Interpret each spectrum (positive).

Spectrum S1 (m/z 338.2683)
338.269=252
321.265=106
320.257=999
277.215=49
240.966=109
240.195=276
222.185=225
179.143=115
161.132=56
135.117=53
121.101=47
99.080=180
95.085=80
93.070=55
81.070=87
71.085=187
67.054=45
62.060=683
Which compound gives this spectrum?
Neutral losses: H2O to 320.257. Likely the lipid NAE 18:3;O (C20H35NO3, [M+H]+). Estimated probability 0.82. It comes off at 5.9 min.

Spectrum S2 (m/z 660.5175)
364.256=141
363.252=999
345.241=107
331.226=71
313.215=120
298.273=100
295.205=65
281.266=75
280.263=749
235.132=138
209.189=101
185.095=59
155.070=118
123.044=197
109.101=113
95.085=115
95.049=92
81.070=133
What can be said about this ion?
Small ions: 155.070 C8H11O3+, 123.044 C7H7O2+, 109.101 C8H13+, 95.085 C7H11+, 95.049 C6H7O+, 81.070 C6H9+. Formula candidates: C40H70NO6+, score 0.89. It comes off at 5.9 min.

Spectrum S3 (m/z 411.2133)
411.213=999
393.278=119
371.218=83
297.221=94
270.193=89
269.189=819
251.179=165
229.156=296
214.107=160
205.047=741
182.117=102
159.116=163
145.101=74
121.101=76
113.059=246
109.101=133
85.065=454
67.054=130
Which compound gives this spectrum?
C23H32NaO5+; most likely C23H32O5 as [M+Na]+. No structure assigned. Estimated probability 0.89. It comes off at 5.9 min.

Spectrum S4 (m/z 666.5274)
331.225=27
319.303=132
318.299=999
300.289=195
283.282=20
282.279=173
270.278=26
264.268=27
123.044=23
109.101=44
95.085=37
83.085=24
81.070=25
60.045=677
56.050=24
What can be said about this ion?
Small ions: 60.045 C2H6NO+. Formula candidates: C39H72NO7+, score 0.74. It comes off at 6.0 min.

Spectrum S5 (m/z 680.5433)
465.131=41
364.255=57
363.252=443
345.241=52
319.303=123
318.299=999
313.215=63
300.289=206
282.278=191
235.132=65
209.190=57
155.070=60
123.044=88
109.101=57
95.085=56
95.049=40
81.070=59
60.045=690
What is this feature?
Small ions: 155.070 C8H11O3+, 123.044 C7H7O2+, 109.101 C8H13+, 95.085 C7H11+, 81.070 C6H9+, 60.045 C2H6NO+. Formula candidates: C40H74NO7+, score 0.80. The first would be C40H73NO7 as [M+H]+. It comes off at 6.0 min.

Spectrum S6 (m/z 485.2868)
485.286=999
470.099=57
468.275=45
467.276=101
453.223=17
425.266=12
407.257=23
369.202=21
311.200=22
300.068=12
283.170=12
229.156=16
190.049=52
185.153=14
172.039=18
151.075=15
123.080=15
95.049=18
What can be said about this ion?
Neutral losses: H2O to 467.276, C2H4O2 to 425.266. C27H42NaO6+; most likely C27H42O6 as [M+Na]+. No structure assigned. Estimated probability 0.73. It comes off at 5.8 min.

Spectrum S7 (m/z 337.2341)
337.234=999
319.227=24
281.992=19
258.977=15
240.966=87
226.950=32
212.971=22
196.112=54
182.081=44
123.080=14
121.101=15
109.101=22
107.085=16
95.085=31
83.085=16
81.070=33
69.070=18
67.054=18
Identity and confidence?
Ion formula probably C18H34NaO4+. A better scan would help confirm this. It comes off at 5.8 min.

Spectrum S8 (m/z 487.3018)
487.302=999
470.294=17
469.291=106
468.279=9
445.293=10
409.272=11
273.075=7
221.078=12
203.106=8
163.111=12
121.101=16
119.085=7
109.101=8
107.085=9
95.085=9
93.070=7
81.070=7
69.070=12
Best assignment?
Neutral losses: H2O to 469.291. [M+Na]+ of C27H44O6; a weak lead is Ecdysone, CC(C(O)CCC(C)(C)O)C1CCC2(O)C3=CC(=O)C4CC(O)C(O)CC4(C)C3CCC12C or something close to it. Estimated probability 0.51. It comes off at 6.0 min.
Candidates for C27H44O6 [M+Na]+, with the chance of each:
  Ecdysone, CC(C(O)CCC(C)(C)O)C1CCC2(O)C3=CC(=O)C4CC(O)C(O)CC4(C)C3CCC12C (0.45)
  CC(C)(O)CCC(O)C(C)(O)C1CCC2C3=CC(=O)C4CC(O)C(O)CC4(C)C3CCC21C (0.11)
  Ponasterone A, CC(C)CCC(O)C(C)(O)C1CCC2(O)C3=CC(=O)C4CC(O)C(O)CC4(C)C3CCC12C (0.08)
  2-Deoxy-20-hydroxyecdysone, CC(C)(O)CCC(O)C(C)(O)C1CCC2(O)C3=CC(=O)C4CC(O)CCC4(C)C3CCC12C (0.04)
  something else (0.32)

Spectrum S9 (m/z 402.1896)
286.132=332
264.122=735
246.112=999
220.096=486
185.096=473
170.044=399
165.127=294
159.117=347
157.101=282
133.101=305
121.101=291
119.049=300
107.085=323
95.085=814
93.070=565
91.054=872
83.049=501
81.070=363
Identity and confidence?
Ion formula probably C22H28NO6+. Estimated probability 0.85. It comes off at 5.9 min.
Candidates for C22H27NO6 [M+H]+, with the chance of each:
  Tirandalydigin, CC(C=CC(O)=C1C(=O)CNC1=O)=CC(C)C1OC2(C)OC(C=CC23CO3)C1C (0.19)
  something else (0.81)

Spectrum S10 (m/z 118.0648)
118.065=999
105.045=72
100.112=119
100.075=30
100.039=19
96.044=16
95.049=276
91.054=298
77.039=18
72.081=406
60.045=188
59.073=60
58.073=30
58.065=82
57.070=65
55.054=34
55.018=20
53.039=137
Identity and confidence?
Neutral losses: HCN to 91.054. Ion formula probably C8H8N+. It comes off at 6.0 min.

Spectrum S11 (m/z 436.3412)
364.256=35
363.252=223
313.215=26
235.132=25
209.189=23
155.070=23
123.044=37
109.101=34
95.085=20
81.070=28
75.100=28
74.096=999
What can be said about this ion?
C26H46NO4+; most likely C26H45NO4 as [M+H]+. No structure assigned. Estimated probability 0.79. It comes off at 5.9 min.

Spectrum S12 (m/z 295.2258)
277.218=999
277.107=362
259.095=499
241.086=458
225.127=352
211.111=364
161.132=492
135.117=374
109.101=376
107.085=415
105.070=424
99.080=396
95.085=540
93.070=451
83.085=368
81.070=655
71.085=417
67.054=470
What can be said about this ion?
The ion is C18H31O3+. Estimated probability 1.00. It comes off at 5.9 min.

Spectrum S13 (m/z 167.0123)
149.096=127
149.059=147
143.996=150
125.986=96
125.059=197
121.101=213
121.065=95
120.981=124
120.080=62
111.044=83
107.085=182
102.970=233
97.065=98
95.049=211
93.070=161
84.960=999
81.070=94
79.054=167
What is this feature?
Reads as calcium adduct ion (CaC5H7N2O2+). A better scan would help confirm this. Estimated probability 0.87. It comes off at 5.8 min.

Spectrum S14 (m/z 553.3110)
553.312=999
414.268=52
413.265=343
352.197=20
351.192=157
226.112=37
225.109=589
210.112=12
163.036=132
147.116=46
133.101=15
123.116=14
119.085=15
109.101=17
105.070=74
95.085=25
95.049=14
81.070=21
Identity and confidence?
Small ions: 147.116 C11H15+, 105.070 C8H9+. It comes off at 5.9 min.

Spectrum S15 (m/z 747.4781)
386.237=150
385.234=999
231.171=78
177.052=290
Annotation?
Ion formula probably C44H68NaO8+. Estimated probability 0.84. It comes off at 5.9 min.

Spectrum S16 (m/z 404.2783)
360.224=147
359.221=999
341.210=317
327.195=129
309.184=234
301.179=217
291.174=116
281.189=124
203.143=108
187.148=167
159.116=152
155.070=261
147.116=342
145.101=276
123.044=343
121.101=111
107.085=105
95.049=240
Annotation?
Neutral losses: C2H7N to 359.221. C24H38NO4+; most likely C24H34O4 as [M+NH4]+. No structure assigned. Estimated probability 0.76. It comes off at 6.0 min.

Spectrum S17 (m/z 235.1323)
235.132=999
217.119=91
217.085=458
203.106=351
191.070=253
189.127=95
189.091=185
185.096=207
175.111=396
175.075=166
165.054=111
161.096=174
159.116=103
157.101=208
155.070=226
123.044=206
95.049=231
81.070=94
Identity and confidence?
Neutral losses: CH4O to 203.106, CH2O2 to 189.127, C2H6O to 189.091, C2H4O2 to 175.111. The ion is C14H19O3+. Estimated probability 0.99. It comes off at 5.8 min.

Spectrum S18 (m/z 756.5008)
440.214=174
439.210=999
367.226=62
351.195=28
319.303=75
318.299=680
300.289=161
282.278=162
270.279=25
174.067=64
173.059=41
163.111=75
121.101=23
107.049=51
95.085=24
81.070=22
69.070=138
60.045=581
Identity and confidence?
Small ions: 163.111 C11H15O+, 107.049 C7H7O+, 69.070 C5H9+, 60.045 C2H6NO+. It comes off at 6.0 min.

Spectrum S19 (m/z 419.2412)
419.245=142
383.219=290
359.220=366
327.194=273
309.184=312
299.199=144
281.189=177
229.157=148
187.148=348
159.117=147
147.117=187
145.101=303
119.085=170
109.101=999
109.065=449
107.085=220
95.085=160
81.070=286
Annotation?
Neutral losses: C2H4O2 to 359.220. The ion is C24H35O6+. A better scan would help confirm this. Estimated probability 0.91. It comes off at 6.0 min.

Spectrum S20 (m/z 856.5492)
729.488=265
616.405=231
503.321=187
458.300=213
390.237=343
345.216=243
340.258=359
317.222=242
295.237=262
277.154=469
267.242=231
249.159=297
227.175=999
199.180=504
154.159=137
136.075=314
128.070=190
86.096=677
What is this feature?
Small ions: 154.159 C10H20N+, 136.075 C8H10NO+, 128.070 C6H10NO2+, 86.096 C5H12N+. It comes off at 5.9 min.

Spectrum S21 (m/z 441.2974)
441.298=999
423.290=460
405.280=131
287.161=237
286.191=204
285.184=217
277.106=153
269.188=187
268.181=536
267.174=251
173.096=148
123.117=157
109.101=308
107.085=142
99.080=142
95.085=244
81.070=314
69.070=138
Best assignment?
C28H41O4+; most likely C28H40O4 as [M+H]+. No structure assigned. Estimated probability 0.77. It comes off at 5.9 min.
Candidates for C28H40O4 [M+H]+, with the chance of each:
  CC(C=CC(C)C1CCC2C3=C(CCC21C)C1(C)CCC(O)CC1=CC3=O)C(C)C(=O)O (in silico) (0.11)
  something else (0.89)

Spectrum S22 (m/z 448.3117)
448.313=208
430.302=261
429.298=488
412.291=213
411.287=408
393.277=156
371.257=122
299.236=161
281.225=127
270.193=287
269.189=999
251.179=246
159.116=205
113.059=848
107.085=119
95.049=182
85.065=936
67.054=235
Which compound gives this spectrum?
Neutral losses: H2O to 430.302, 2 H2O to 412.291. Ion formula probably C27H43O5+. The selected precursor is its M+1 isotope peak. Estimated probability 0.80. It comes off at 5.9 min.

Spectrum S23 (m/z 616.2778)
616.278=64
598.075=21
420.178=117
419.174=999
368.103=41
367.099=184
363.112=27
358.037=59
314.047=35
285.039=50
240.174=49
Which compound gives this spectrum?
No confident match or formula. It comes off at 5.8 min.

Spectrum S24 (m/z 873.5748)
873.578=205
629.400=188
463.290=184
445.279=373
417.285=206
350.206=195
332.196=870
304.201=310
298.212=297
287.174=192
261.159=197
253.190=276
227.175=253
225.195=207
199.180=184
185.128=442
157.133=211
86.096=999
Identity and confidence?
Small ions: 157.133 C8H17N2O+, 86.096 C5H12N+. It comes off at 5.9 min.

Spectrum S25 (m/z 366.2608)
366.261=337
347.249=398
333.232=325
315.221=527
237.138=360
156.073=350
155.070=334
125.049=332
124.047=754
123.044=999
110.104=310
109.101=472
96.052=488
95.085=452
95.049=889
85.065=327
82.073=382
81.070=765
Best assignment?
Ion formula probably C19H37NNaO4+. Another ion of the same compound would help confirm this. It comes off at 5.9 min.

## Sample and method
Sample origin: Alternaria
Instrument: Q Exactive
Preparation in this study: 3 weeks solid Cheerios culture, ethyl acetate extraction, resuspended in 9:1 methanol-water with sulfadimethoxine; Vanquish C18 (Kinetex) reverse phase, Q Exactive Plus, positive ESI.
Extract: ethyl acetate
Method: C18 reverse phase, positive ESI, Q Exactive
Time: 3 weeks
Material: fungal culture extract
Project: Chemical and Genetic Fungal Diversity
MassIVE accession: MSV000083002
